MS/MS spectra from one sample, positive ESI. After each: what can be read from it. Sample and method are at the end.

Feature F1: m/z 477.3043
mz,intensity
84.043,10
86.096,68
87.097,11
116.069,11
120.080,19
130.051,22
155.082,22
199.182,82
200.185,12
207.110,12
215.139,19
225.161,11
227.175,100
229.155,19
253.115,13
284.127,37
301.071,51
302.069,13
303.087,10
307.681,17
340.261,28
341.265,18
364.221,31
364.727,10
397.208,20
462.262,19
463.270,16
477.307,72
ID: By mass alone: 116.069 C5H10NO2+, 86.096 C5H12N+. Possible markers: 86.096 (leucine or isoleucine immonium). Formula: undetermined. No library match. Observed at 3.5 min.

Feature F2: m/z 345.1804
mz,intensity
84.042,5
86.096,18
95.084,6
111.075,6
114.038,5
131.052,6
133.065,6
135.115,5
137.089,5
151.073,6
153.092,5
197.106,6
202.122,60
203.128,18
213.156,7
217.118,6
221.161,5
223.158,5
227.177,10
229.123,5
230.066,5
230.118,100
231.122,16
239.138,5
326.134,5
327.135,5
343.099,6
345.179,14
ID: Best ion formula, uncertain: C19H25N2O4+. (p = 0.63). Observed at 3.7 min.
Peak assignments: 86.096: C5H12N+; 95.084: C7H11+; 133.065: C9H9O+; 151.073: C4H11N2O4+ (C15H14 lost); 153.092: C9H13O2+ (C10H12N2O2 lost); 202.122: C13H16NO+ (C6H9NO3 lost); 217.118: C9H17N2O4+ (C10H8 lost); 229.123: C15H17O2+ (C4H8N2O2 lost); 230.118: C14H16NO2+ (C5H9NO2 lost); 239.138: C12H19N2O3+ (C7H6O lost); 345.179: C19H25N2O4+ (precursor)

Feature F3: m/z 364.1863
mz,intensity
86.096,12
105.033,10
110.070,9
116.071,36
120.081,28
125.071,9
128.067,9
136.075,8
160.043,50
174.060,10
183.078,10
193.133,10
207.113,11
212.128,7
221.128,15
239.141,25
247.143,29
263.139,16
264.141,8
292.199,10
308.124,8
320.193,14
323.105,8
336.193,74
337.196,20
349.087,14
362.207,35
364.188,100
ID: Best ion formula, uncertain: C18H26N3O5+. A better scan would help confirm this. (p = 0.88). Observed at 3.4 min.
Peak assignments: 86.096: C5H12N+; 105.033: C7H5O+; 116.071: C5H10NO2+; 120.081: C8H10N+; 125.071: C6H9N2O+; 136.075: C8H10NO+; 183.078: C8H11N2O3+ (C10H15NO2 lost); 193.133: C11H17N2O+ (C7H9NO4 lost); 207.113: C11H15N2O2+ (C7H11NO3 lost); 212.128: C11H18NO3+ (C7H8N2O2 lost); 221.128: C12H17N2O2+ (C6H9NO3 lost); 247.143: C14H19N2O2+ (C4H7NO3 lost); 263.139: C14H19N2O3+ (C4H7NO2 lost); 308.124: C14H18N3O5+ (C4H8 lost); 336.193: C17H26N3O4+ (CO lost); 364.188: C18H26N3O5+ (precursor)

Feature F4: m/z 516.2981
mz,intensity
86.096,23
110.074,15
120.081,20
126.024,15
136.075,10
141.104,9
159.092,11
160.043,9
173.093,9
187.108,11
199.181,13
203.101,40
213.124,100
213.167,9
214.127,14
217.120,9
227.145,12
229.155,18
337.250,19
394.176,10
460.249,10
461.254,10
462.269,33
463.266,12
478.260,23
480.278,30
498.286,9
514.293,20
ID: Best ion formula, uncertain: C26H46NO7S+. Observed at 3.6 min.

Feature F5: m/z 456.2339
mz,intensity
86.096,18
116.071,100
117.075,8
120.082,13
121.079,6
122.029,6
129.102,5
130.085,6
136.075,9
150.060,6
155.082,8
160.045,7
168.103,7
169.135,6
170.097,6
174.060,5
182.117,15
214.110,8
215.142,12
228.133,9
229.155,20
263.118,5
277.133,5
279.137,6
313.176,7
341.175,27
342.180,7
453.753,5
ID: By mass alone: 120.082 C8H10N+, 116.071 C5H10NO2+, 86.096 C5H12N+. Possible markers: 86.096 (leucine or isoleucine immonium). Formula: undetermined. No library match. Observed at 3.5 min.

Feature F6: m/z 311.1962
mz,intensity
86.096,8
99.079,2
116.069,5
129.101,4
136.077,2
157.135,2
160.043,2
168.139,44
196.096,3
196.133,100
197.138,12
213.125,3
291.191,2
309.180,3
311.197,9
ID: Ion C16H27N2O4+, likely [M+H]+ of C16H26N2O4; structure open. Likely class: Carboxylic acids and derivatives. (p = 0.78). Observed at 3.4 min.
Candidates for C16H26N2O4 [M+H]+, with the chance of each: CC(C)(C)CC(=O)N1CCCC1C(=O)N1CCC(C(=O)O)C1 13%; CCCCCC(=O)N1CCCC1C(=O)N1CCCC1C(=O)O (in silico) 6%; something else 81%
Peak assignments: 86.096: C5H12N+; 116.069: C5H10NO2+ (C11H17NO2 lost); 168.139: C10H18NO+ (C6H9NO3 lost); 196.133: C11H18NO2+ (C5H9NO2 lost); 311.197: C16H27N2O4+ (precursor)

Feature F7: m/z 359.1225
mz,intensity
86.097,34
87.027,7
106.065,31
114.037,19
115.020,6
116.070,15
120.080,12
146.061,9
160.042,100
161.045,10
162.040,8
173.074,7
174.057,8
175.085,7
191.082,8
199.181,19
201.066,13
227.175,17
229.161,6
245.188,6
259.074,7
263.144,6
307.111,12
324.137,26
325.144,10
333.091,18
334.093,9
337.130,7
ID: By mass alone: 116.070 C5H10NO2+, 86.097 C5H12N+. Possible markers: 86.097 (leucine or isoleucine immonium). Formula: undetermined. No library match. Observed at 3.4 min.

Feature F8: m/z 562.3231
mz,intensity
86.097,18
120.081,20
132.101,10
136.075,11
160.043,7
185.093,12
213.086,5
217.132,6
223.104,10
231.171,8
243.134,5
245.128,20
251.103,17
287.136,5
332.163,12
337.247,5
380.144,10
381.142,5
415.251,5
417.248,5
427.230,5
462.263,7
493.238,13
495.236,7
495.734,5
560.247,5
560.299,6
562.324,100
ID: Ion C28H44N5O7+, likely [M+H]+ of C28H43N5O7; structure open. Likely class: Polypeptides. A better scan would help confirm this. (p = 0.84). Observed at 3.5 min.
Peak assignments: 86.097: C5H12N+; 120.081: C8H10N+; 132.101: C6H14NO2+; 185.093: C8H13N2O3+; 213.086: C9H13N2O4+; 223.104: C6H15N4O5+; 231.171: C11H23N2O3+; 243.134: C11H19N2O4+; 245.128: C14H17N2O2+; 251.103: C12H15N2O4+; 287.136: C11H19N4O5+; 332.163: C17H22N3O4+; 380.144: C17H22N3O7+ (C11H22N2 lost); 381.142: C16H21N4O7+ (C12H23N lost); 462.263: C24H36N3O6+ (C4H8N2O lost); 562.324: C28H44N5O7+ (precursor)

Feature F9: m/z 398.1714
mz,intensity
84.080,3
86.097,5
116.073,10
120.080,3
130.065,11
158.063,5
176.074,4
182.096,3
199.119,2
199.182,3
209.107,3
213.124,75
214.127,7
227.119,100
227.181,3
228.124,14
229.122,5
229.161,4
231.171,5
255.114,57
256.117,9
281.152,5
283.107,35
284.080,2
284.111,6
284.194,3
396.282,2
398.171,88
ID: Ion C21H24N3O5+, likely [M+H]+ of C21H23N3O5; structure open. (p = 0.83). Observed at 3.4 min.
Candidates for C21H23N3O5 [M+H]+, with the chance of each: O=C(Cc1c[nH]c2ccccc12)C(=O)N1CCCC1C(=O)N1CCCC1C(=O)O (in silico) 21%; something else 79%
Peak assignments: 86.097: C5H12N+; 130.065: C9H8N+; 213.124: C10H17N2O3+ (C11H7NO2 lost); 227.119: C14H15N2O+ (C7H9NO4 lost); 255.114: C15H15N2O2+ (C6H9NO3 lost); 283.107: C16H15N2O3+ (C5H9NO2 lost); 398.171: C21H24N3O5+ (precursor)

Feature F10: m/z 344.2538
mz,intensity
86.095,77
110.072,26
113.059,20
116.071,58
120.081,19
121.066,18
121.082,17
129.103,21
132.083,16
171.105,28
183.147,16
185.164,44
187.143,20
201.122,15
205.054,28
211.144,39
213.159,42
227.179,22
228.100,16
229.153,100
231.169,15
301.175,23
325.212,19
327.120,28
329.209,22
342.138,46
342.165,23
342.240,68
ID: Best ion formula, uncertain: C17H34N3O4+. This spectrum alone may not be enough to confirm it. (p = 0.56). Observed at 3.6 min.
Peak assignments: 86.095: C5H12N+; 110.072: C5H8N3+; 113.059: C6H9O2+; 116.071: C5H10NO2+; 120.081: C8H10N+; 121.066: C8H9O+; 129.103: C6H13N2O+; 185.164: C10H21N2O+ (C7H13NO3 lost); 187.143: C9H19N2O2+ (C8H15NO2 lost); 201.122: C9H17N2O3+ (C8H17NO lost); 211.144: C11H19N2O2+ (C6H15NO2 lost); 213.159: C11H21N2O2+ (C6H13NO2 lost); 229.153: C11H21N2O3+ (C6H13NO lost); 231.169: C11H23N2O3+ (C6H11NO lost)

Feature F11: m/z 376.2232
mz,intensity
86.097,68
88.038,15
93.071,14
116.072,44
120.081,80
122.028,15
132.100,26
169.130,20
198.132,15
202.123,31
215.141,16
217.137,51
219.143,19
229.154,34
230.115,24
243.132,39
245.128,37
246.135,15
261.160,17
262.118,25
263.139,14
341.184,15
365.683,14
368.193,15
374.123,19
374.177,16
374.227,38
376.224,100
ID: Ion C20H30N3O4+, likely [M+H]+ of C20H29N3O4; structure open. A better scan would help confirm this. (p = 0.76). Observed at 3.5 min.
Candidates for C20H29N3O4 [M+H]+, with the chance of each: Phe-Pro-Ile, CCC(C)C(NC(=O)C1CCCN1C(=O)C(N)Cc1ccccc1)C(=O)O 28%; CC(C)C(NC(=O)C1CCN(C(=O)C(N)Cc2ccccc2)CC1)C(=O)O 8%; something else 64%
Peak assignments: 86.097: C5H12N+; 88.038: C3H6NO2+; 93.071: C7H9+; 116.072: C5H10NO2+; 120.081: C8H10N+; 202.123: C13H16NO+ (C7H14N2O3 lost); 229.154: C11H21N2O3+ (C9H9NO lost); 230.115: C9H16N3O4+ (C11H14 lost); 243.132: C11H19N2O4+ (C9H11N lost); 245.128: C14H17N2O2+ (C6H13NO2 lost); 261.160: C15H21N2O2+ (C5H9NO2 lost); 262.118: C13H16N3O3+ (C7H14O lost); 263.139: C14H19N2O3+ (C6H11NO lost); 341.184: C20H25N2O3+ (H2O + NH3 lost); 376.224: C20H30N3O4+ (precursor)

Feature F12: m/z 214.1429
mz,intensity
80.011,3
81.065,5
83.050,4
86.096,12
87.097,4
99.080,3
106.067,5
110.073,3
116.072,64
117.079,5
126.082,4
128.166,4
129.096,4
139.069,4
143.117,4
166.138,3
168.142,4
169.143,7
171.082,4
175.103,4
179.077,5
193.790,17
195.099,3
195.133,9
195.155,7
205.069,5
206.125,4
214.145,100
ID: Ion C11H20NO3+, likely [M+H]+ of C11H19NO3; structure open. (p = 0.83). Observed at 3.5 min.
Peak assignments: 83.050: C5H7O+ (C6H13NO2 lost); 86.096: C5H12N+ (C6H8O3 lost); 99.080: C6H11O+ (C5H9NO2 lost); 106.067: C7H8N+ (C4H12O3 lost); 116.072: C5H10NO2+ (C6H10O lost); 214.145: C11H20NO3+ (precursor)

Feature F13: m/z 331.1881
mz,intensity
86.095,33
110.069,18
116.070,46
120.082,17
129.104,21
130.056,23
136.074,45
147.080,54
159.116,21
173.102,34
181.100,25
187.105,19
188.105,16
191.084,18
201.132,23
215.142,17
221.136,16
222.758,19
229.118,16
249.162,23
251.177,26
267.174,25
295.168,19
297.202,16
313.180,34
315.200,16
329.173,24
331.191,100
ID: Mass differences fit H2O to 313.180, H2S to 297.202, 2 H2O to 295.168, CH2O2 + H2O to 267.174. By mass alone: 129.104 C6H13N2O+, 116.070 C5H10NO2+, 86.095 C5H12N+. Possible markers: 86.095 (leucine or isoleucine immonium). Formula: undetermined. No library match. Observed at 3.6 min.

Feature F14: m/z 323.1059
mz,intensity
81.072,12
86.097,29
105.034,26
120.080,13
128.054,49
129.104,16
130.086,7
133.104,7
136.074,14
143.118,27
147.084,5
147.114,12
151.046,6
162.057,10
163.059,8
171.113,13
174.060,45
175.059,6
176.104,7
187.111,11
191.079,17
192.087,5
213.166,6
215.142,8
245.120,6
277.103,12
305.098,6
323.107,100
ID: Ion C15H19N2O4S+, likely [M+H]+ of C15H18N2O4S; structure open. (p = 0.75). Observed at 3.4 min.
Peak assignments: 81.072: C6H9+; 86.097: C5H12N+; 105.034: C7H5O+; 120.080: C8H10N+; 128.054: C6H10NS+ (C9H9NO4 lost); 129.104: C6H13N2O+ (C9H6O3S lost); 130.086: C6H12NO2+ (C9H7NO2S lost); 143.118: C7H15N2O+ (C8H4O3S lost); 147.084: C7H15OS+ (C8H4N2O3 lost); 162.057: C6H12NO2S+ (C9H7NO2 lost); 163.059: C10H11S+ (C5H8N2O4 lost); 171.113: C8H15N2O2+ (C7H4O2S lost); 174.060: C7H12NO2S+ (C8H7NO2 lost); 175.059: C11H11S+ (C4H8N2O4 lost); 187.111: C13H15O+ (C2H4N2O3S lost); 192.087: C11H14NS+ (C4H5NO4 lost); 245.120: C15H17O3+ (H2N2OS lost); 277.103: C14H17N2O2S+ (CH2O2 lost); 305.098: C15H17N2O3S+ (H2O lost); 323.107: C15H19N2O4S+ (precursor)

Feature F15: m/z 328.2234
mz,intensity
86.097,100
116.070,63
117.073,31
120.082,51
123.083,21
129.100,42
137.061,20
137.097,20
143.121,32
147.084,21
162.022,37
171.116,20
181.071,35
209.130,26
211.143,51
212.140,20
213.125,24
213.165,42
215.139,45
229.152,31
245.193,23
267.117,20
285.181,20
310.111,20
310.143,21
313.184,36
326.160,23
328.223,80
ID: By mass alone: 116.070 C5H10NO2+, 86.097 C5H12N+. Possible markers: 86.097 (leucine or isoleucine immonium). Formula: undetermined. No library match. Observed at 3.3 min.

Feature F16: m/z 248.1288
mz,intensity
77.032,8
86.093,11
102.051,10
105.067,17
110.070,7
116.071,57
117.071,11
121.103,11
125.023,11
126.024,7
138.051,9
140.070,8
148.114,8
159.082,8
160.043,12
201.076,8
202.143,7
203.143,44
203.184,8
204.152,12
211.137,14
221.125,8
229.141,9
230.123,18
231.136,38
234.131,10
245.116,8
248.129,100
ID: Best ion formula, uncertain: C14H18NO3+. Observed at 3.8 min.

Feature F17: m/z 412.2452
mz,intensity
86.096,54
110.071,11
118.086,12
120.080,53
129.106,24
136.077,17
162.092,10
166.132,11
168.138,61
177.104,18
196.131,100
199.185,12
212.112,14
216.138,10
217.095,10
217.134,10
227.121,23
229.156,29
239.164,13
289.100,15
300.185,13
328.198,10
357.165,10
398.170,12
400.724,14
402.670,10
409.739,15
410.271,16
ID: Best ion formula, uncertain: C20H34N3O6+. A better scan would help confirm this. (p = 0.75). Observed at 3.4 min.
Peak assignments: 86.096: C5H12N+; 110.071: C5H8N3+; 118.086: C5H12NO2+; 120.080: C8H10N+; 136.077: C8H10NO+; 162.092: C10H12NO+; 168.138: C10H18NO+; 177.104: C10H13N2O+; 212.112: C7H18NO6+; 216.138: C14H18NO+ (C6H16N2O5 lost); 217.134: C13H17N2O+ (C7H17NO5 lost); 229.156: C11H21N2O3+ (C9H13NO3 lost); 239.164: C14H23O3+ (C6H11N3O3 lost)

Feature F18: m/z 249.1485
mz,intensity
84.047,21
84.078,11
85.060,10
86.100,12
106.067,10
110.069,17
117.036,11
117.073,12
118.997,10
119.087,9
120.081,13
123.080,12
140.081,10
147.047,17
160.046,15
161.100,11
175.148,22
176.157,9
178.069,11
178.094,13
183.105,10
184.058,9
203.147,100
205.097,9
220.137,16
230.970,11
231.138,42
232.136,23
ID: Mass differences fit H2O to 231.138, C2H2O3 to 175.148. Formula: undetermined. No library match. Observed at 3.6 min.

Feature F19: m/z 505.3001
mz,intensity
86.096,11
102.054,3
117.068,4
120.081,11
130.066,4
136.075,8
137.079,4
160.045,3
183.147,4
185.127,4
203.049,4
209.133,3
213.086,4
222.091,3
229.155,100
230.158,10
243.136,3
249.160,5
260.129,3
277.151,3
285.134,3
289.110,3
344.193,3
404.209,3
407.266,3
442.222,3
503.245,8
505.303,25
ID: [M+H]+ of C26H40N4O6; a weak lead is CCC(C)C(NC(=O)C1CCCN1C(=O)C(NC(=O)C(N)Cc1ccc(O)cc1)C(C)CC)C(=O)O or something close to it. (p = 0.52). Observed at 3.6 min.
Candidates for C26H40N4O6 [M+H]+, with the chance of each: CCC(C)C(NC(=O)C1CCCN1C(=O)C(NC(=O)C(N)Cc1ccc(O)cc1)C(C)CC)C(=O)O 38%; CCC(C)C(NC(=O)C1CCCN1C(=O)C(CC(C)C)NC(=O)C(N)Cc1ccc(O)cc1)C(=O)O (in silico) 3%; CCC(C)C(NC(=O)C(N)Cc1ccc(O)cc1)C(=O)N1CCCC1C(=O)NC(CC(C)C)C(=O)O (in silico) 3%; something else 56%
Peak assignments: 86.096: C5H12N+; 120.081: C8H10N+; 136.075: C8H10NO+; 185.127: C9H17N2O2+; 229.155: C11H21N2O3+; 249.160: C14H21N2O2+; 505.303: C26H41N4O6+ (precursor)

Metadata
Organism or sample type: Mus musculus
Acquired on: maXis
Sample: strain: C57Bl/6; extract: ethanol-water (9:1); method: reverse phase C18, ESI positive, maXis Impact HD; time: 11 months; treatment: high-fat diet; material: feces; health: NASH, obesity, HCC, ABX; antibiotics: ampicillin, vancomycin, neomycin, metronidazole
Project: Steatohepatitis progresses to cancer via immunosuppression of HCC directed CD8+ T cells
